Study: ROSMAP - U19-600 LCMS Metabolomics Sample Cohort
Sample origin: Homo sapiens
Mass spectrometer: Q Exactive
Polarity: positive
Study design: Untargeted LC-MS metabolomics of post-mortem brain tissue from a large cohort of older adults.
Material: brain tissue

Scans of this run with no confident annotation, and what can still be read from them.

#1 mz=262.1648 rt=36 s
mid (5 to 25%): m/z 70.0659 [C4H8N+], 84.0451 [C4H6NO+], 97.0654 [C6H9O+], 98.9848, 129.0658, 134.0192, 139.0754 [C8H11O2+], 157.1056, 183.1020 [C10H15O3+], 191.1069 [C12H15O2+], 197.1287, 198.1323, 199.0975 [C10H15O4+], 228.0507, 229.0709, 243.1342, 244.1376, 246.0712
high (over 25%): m/z 86.0970 [C5H12N+], 138.0915 [C8H12NO+], 156.1019 [C8H14NO2+], 199.1080
Interpretation: Likely formula C12H23NO5 ([M+H]+, ion C12H24NO5+).

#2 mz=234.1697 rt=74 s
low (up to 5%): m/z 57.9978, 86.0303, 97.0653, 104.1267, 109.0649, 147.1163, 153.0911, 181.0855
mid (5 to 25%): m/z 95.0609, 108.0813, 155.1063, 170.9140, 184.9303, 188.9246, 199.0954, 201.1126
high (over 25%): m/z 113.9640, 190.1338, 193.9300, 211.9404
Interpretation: Likely inorganic or metal-containing ion.

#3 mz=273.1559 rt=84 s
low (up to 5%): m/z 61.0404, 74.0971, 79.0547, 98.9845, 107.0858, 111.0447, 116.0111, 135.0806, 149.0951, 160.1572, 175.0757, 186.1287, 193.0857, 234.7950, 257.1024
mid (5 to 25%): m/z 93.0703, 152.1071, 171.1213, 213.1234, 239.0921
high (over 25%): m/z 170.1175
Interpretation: Small ions: 152.1071 C9H14NO+, 93.0703 C7H9+.

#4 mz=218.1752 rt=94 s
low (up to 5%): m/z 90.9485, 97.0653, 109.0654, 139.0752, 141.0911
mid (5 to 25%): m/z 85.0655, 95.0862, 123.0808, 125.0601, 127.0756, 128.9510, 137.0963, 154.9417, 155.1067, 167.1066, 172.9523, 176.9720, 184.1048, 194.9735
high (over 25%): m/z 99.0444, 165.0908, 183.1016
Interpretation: Likely formula C11H20O3 ([M+NH4]+, ion C11H24NO3+). Much of the strong signal is not assigned to this ion.

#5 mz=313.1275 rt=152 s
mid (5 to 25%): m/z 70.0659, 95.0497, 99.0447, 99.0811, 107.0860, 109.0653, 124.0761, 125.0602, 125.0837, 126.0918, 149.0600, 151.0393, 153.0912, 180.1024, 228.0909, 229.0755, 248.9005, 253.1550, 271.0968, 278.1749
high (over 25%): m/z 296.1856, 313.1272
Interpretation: Small ions: 126.0918 C7H12NO+, 125.0602 C7H9O2+, 124.0761 C7H10NO+, 109.0653 C7H9O+, 107.0860 C8H11+, 99.0811 C6H11O+, 99.0447 C5H7O2+, 95.0497 C6H7O+.

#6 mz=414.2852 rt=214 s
mid (5 to 25%): m/z 71.0499 [C4H7O+], 74.0971, 93.0703 [C7H9+], 95.0861 [C7H11+], 107.0860 [C8H11+], 109.0651 [C7H9O+], 121.1015 [C9H13+], 125.0965 [C8H13O+], 127.0755 [C7H11O2+], 127.1121 [C8H15O+], 133.1015 [C10H13+], 137.0963 [C9H13O+], 141.0911 [C8H13O2+], 151.1117 [C10H15O+], 165.0912 [C10H13O2+], 193.1224 [C12H17O2+], 212.1365, 317.2112 [C20H29O3+], 335.2214
high (over 25%): m/z 99.0445 [C5H7O2+], 153.0912 [C9H13O2+], 211.1329 [C12H19O3+]
Interpretation: Likely formula C22H36O6 ([M+NH4]+, ion C22H40NO6+).
